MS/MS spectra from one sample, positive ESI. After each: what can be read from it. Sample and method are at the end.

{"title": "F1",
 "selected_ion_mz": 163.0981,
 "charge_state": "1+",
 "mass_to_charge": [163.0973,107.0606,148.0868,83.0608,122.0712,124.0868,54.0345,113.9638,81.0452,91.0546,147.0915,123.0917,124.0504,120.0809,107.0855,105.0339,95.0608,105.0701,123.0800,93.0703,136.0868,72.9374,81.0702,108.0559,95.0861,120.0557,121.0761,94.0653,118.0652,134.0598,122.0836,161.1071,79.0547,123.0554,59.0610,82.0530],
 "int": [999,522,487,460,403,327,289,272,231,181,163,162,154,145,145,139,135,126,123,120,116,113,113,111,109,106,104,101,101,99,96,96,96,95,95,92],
 "annotation": ["C8H11N4+ (precursor)","C6H7N2+ loss of C2H4N2","","C4H7N2+ loss of C4H4N2","C6H8N3+ loss of C2H3N","C6H10N3+ loss of C2HN","C3H4N+","","C4H5N2+ loss of C4H6N2","","","C7H11N2+ loss of CN2","","","","","C5H7N2+ loss of C3H4N2","","C6H9N3+•","","C7H10N3+ loss of HCN","","C6H9+ loss of C2H2N4","C5H6N3+ loss of C3H5N","","C6H6N3+ loss of C2H5N","C7H9N2+ loss of CH2N2","C6H8N+ loss of C2H3N3","","C6H6N4+•","C7H10N2+•","","C6H7+ loss of C2H4N4","","C2H7N2+",""]}
-> Ion formula probably C8H11N4+. (p = 0.83). Retention time: 221 s.

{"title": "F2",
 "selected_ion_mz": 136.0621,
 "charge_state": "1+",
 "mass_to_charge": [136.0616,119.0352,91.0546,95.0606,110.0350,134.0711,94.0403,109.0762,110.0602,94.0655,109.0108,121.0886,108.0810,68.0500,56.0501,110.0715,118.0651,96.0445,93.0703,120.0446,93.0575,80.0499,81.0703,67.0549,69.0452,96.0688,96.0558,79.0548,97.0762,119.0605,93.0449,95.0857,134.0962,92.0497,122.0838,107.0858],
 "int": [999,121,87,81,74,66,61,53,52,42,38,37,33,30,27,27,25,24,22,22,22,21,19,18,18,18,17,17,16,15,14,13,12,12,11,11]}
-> Ion formula C5H6N5+; adduct and structure open. Retention time: 222 s.

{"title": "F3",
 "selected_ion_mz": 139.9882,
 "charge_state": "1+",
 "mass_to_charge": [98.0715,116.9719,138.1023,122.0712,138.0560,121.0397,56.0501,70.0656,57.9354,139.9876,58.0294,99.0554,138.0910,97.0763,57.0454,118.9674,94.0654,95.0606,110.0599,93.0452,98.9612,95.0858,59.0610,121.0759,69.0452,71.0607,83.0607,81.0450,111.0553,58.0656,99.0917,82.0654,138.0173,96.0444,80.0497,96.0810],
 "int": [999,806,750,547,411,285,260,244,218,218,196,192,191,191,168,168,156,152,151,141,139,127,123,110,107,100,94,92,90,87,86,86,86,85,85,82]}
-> Reads as inorganic or metal-containing ion. This scan alone may not settle the call. (p = 0.78). Retention time: 223 s.

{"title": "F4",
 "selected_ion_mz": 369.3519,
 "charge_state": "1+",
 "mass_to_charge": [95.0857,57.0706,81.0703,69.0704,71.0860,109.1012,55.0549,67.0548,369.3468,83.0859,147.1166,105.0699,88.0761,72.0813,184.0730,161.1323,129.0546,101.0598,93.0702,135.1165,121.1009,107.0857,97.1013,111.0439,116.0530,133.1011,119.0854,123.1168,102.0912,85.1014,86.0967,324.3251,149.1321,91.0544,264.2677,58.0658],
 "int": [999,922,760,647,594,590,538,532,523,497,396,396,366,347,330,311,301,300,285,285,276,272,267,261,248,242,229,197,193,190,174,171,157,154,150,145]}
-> Small ions: 161.1323 C12H17+, 149.1321 C11H17+, 147.1166 C11H15+, 135.1165 C10H15+, 133.1011 C10H13+, 129.0546 C6H9O3+, 123.1168 C9H15+, 121.1009 C9H13+, 119.0854 C9H11+, 109.1012 C8H13+, 107.0857 C8H11+, 105.0699 C8H9+, 101.0598 C5H9O2+, 97.1013 C7H13+, 95.0857 C7H11+, 93.0702 C7H9+, 91.0544 C7H7+, 88.0761 C4H10NO+, 86.0967 C5H12N+, 85.1014 C6H13+, 83.0859 C6H11+, 81.0703 C6H9+, 72.0813 C4H10N+, 71.0860 C5H11+, 69.0704 C5H9+, 67.0548 C5H7+, 58.0658 C3H8N+, 57.0706 C4H9+, 55.0549 C4H7+. Retention time: 225 s.

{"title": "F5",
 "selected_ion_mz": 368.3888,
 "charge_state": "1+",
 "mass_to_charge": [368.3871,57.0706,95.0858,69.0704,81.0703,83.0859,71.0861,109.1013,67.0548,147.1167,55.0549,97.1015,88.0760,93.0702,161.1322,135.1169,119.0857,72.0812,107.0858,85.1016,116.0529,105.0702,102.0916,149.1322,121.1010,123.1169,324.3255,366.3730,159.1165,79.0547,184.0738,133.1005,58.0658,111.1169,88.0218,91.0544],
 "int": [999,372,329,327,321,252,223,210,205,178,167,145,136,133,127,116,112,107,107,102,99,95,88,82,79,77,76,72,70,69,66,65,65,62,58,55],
 "annotation": ["C24H50NO+ (precursor)","C4H9+","C7H11+","C5H9+","C6H9+","C6H11+","C5H11+","C8H13+","C5H7+","","C4H7+","C7H13+","C4H10NO+","C7H9+","","C10H15+","","C4H10N+","C8H11+","C6H13+","","","C5H12NO+","C11H17+","C9H13+","C9H15+","C21H42NO+ loss of C3H8","","","C6H7+","","","C3H8N+","C8H15+","",""]}
-> Tentatively tetracosanamide, CCCCCCCCCCCCCCCCCCCCCCCC(N)=O or a related isomer (C24H49NO, [M+H]+). Class: Fatty Acyls. This scan alone may not settle the call. (p = 0.51). Retention time: 226 s.
Structure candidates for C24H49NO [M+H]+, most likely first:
tetracosanamide, CCCCCCCCCCCCCCCCCCCCCCCC(N)=O (0.34)
other (0.66)

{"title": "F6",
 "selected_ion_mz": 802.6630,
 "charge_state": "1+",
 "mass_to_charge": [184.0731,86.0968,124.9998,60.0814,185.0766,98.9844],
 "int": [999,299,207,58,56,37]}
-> Small ions: 86.0968 C5H12N+, 60.0814 C3H10N+. Retention time: 228 s.

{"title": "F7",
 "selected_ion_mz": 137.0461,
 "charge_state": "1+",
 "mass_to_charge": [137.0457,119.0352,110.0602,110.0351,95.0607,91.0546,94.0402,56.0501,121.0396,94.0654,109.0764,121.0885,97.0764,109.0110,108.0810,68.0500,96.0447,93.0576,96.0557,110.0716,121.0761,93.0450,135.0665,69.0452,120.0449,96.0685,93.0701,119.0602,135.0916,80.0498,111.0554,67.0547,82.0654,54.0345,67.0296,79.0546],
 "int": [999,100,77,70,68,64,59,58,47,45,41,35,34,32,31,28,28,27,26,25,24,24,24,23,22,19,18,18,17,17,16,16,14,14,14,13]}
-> C5H5N4O+; most likely C5H4N4O as [M+H]+. No structure assigned. Retention time: 228 s.

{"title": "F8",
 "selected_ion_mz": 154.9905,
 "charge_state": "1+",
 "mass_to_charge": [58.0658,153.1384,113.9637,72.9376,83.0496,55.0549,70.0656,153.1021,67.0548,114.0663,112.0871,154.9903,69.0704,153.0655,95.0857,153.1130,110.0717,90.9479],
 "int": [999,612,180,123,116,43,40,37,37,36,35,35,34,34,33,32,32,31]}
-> No annotation. Retention time: 230 s.

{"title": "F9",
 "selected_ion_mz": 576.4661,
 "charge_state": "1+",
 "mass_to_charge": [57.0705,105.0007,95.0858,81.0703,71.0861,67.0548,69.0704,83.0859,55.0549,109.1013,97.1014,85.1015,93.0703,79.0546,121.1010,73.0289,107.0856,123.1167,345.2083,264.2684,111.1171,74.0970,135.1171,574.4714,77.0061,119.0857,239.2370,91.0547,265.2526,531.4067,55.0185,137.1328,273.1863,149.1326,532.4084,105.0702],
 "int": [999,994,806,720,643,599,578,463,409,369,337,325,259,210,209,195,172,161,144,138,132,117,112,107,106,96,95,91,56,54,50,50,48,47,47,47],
 "annotation": ["C4H9+","C3H5O2S+","C7H11+","C6H9+","C5H11+","C5H7+","C5H9+","C6H11+","C4H7+","C8H13+","C7H13+","C6H13+","C7H9+","C6H7+","C9H13+","C3H5O2+","C8H11+","C9H15+","","C18H34N+","C8H15+","","C10H15+","","C2H5OS+","C9H11+","C16H31O+","C7H7+","C18H33O+","C30H59O5S+ loss of C2H7N","C3H3O+","C10H17+","C18H25O2+","C11H17+","","C8H9+"]}
-> C32H66NO5S+; most likely C32H62O5S as [M+NH4]+. No structure assigned. (p = 0.77). Retention time: 230 s.

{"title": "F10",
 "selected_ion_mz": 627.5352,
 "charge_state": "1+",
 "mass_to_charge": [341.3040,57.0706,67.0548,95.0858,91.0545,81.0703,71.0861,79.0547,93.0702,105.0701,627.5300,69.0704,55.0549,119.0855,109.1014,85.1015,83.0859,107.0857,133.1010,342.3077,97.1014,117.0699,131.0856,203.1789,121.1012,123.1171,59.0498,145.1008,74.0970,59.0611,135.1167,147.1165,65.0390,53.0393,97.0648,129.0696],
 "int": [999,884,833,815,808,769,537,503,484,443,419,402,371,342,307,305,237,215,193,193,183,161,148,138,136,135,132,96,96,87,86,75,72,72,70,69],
 "annotation": ["C21H41O3+","C4H9+","C5H7+","C7H11+","C7H7+","C6H9+","C5H11+","C6H7+","C7H9+","C8H9+","C41H71O4+ (precursor)","C5H9+","C4H7+","C9H11+","C8H13+","C6H13+","C6H11+","C8H11+","C10H13+","","C7H13+","C9H9+","C10H11+","C15H23+","C9H13+","C9H15+","C3H7O+","C11H13+","","","C10H15+","C11H15+","C5H5+","C4H5+","C6H9O+","C10H9+"]}
-> Ion formula probably C41H71O4+. (p = 0.51). Retention time: 231 s.

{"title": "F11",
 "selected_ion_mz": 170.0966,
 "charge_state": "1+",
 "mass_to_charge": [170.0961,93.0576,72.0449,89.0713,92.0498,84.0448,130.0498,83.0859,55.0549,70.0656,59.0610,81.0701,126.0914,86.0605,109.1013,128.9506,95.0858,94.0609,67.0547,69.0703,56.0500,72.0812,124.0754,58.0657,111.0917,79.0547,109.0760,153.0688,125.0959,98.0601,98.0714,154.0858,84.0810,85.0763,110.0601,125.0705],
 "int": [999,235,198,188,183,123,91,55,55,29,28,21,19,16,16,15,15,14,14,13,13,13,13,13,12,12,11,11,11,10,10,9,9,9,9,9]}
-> Ion formula C12H12N+; adduct and structure open. Retention time: 232 s.

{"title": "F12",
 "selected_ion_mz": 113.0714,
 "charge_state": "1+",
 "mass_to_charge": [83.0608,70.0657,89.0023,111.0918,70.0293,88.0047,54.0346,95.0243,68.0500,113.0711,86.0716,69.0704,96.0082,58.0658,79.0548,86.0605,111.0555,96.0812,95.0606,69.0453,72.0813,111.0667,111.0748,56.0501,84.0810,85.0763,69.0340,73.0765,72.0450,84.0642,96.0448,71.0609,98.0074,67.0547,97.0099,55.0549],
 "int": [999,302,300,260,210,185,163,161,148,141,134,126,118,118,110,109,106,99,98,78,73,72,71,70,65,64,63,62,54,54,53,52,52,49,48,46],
 "annotation": ["C4H7N2+ loss of CH2O","C4H8N+ loss of HNCO","","","C3H4NO+ loss of C2H5N","","C3H4N+ loss of C2H5NO","","C4H6N+ loss of CH3NO","C5H9N2O+ (precursor)","","","","C3H8N+ loss of C2HNO","","C4H8NO+ loss of HCN","","","C5H7N2+ loss of H2O","C3H5N2+ loss of C2H4O","","","","C3H6N+ loss of C2H3NO","","C4H9N2+ loss of CO","C4H5O+ loss of CH4N2","","C3H6NO+ loss of C2H3N","","C5H6NO+ loss of NH3","C3H7N2+ loss of C2H2O","","","","C4H7+ loss of CH2N2O"]}
-> C5H9N2O+; most likely C5H8N2O as [M+H]+. No structure assigned. (p = 0.71). Retention time: 233 s.
Structure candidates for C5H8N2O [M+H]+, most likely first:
2H-pyrimidin-1-ylmethanol, OCN1C=CC=NC1 (0.05)
3-(2-oxoethylamino)propanenitrile, N#CCCNCC=O (0.05)
other (0.90)

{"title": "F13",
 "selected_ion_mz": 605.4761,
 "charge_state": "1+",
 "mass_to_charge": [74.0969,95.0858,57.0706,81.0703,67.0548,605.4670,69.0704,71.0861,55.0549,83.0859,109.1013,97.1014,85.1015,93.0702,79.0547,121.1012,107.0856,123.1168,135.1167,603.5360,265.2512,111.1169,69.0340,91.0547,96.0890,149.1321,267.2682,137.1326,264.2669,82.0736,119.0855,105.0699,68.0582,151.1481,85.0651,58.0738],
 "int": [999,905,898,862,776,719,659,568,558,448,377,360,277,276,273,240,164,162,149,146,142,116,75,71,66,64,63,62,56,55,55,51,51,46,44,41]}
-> Small ions: 149.1321 C11H17+, 137.1326 C10H17+, 135.1167 C10H15+, 123.1168 C9H15+, 121.1012 C9H13+, 119.0855 C9H11+, 111.1169 C8H15+, 109.1013 C8H13+, 107.0856 C8H11+, 105.0699 C8H9+, 97.1014 C7H13+, 95.0858 C7H11+, 93.0702 C7H9+, 91.0547 C7H7+, 85.1015 C6H13+, 83.0859 C6H11+, 81.0703 C6H9+, 79.0547 C6H7+, 74.0969 C4H12N+, 71.0861 C5H11+, 69.0704 C5H9+, 69.0340 C4H5O+, 67.0548 C5H7+, 57.0706 C4H9+, 55.0549 C4H7+. Retention time: 237 s.

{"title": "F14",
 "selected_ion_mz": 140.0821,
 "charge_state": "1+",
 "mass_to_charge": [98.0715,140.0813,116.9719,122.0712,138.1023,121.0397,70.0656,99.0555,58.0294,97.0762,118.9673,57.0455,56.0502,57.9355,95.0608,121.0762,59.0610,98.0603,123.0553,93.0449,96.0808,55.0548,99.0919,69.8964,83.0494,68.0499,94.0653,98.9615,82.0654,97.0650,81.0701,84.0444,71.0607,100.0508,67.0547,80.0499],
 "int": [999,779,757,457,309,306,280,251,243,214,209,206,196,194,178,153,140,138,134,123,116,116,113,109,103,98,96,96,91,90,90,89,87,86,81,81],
 "annotation": ["C4H8N3+ loss of C2H2O","C6H10N3O+ (precursor)","","C6H8N3+ loss of H2O","","","C4H8N+ loss of C2H2N2O","C4H7N2O+ loss of C2H3N","C2H4NO+ loss of C4H6N2","C5H9N2+ loss of HNCO","","C2H5N2+ loss of C4H5NO","C3H6N+ loss of C3H4N2O","","C5H7N2+ loss of CH3NO","","C2H7N2+ loss of C4H3NO","C5H8NO+ loss of CH2N2","C6H7N2O+ loss of NH3","C5H5N2+ loss of CH5NO","","C4H7+ loss of C2H3N3O","","","C5H7O+ loss of CH3N3","C4H6N+ loss of C2H4N2O","","","C5H8N+ loss of CH2N2O","","","C4H6NO+ loss of C2H4N2","C3H7N2+ loss of C3H3NO","C3H6N3O+ loss of C3H4","C5H7+ loss of CH3N3O","C5H6N+ loss of CH4N2O"]}
-> C6H10N3O+; most likely C6H9N3O as [M+H]+. No structure assigned. (p = 0.82). Retention time: 238 s.

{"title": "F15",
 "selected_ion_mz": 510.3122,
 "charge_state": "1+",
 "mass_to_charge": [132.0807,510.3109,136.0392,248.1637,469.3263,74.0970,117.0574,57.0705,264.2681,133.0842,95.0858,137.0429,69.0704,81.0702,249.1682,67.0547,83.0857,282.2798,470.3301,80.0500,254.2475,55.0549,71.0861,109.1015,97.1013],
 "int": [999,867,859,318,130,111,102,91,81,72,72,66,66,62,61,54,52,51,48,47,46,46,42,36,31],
 "annotation": ["C9H10N+","C33H40N3O2+ (precursor)","C7H6NO2+","","","C4H12N+","C8H7N+•","C4H9+","","","C7H11+","","C5H9+","C6H9+","","C5H7+","C6H11+","","","C5H6N+","","C4H7+","C5H11+","",""]}
-> C33H40N3O2+; most likely C33H39N3O2 as [M+H]+. No structure assigned. Class: Phenol ethers. (p = 0.95). Retention time: 239 s.
Structure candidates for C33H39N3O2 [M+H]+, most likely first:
Cyasorb, CCCCCCCCOc1ccc(-c2nc(-c3ccc(C)cc3C)nc(-c3ccc(C)cc3C)n2)c(O)c1 (0.30)
CCCCC(CC)COc1ccc(-c2nc(-c3ccc(C)cc3C)nc(-c3ccc(C)cc3C)n2)c(O)c1 (0.04)
other (0.66)

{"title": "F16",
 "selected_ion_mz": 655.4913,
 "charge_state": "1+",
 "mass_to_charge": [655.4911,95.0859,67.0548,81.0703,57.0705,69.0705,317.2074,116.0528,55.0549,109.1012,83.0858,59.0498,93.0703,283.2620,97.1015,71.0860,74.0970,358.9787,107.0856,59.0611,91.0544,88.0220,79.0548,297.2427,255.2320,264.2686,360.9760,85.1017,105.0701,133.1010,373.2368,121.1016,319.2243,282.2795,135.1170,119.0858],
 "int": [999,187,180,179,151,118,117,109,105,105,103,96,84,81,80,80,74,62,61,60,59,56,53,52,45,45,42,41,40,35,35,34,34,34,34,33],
 "annotation": ["C39H68NaO6+ (precursor)","C7H11+","C5H7+","C6H9+","C4H9+","C5H9+","","","C4H7+","C8H13+","C6H11+","C3H7O+","C7H9+","","C7H13+","C5H11+","","","C8H11+","","C7H7+","","C6H7+","C18H33O3+","C16H31O2+","","","C6H13+","C8H9+","C10H13+","","C9H13+","C18H32NaO3+","","C10H15+","C9H11+"]}
-> Ion formula probably C39H68NaO6+. Retention time: 240 s.

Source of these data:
Instrument: Q Exactive Plus
Sample: method: C8 reverse phase, positive mode ddMS2, Q Exactive Plus; run type: standard
Data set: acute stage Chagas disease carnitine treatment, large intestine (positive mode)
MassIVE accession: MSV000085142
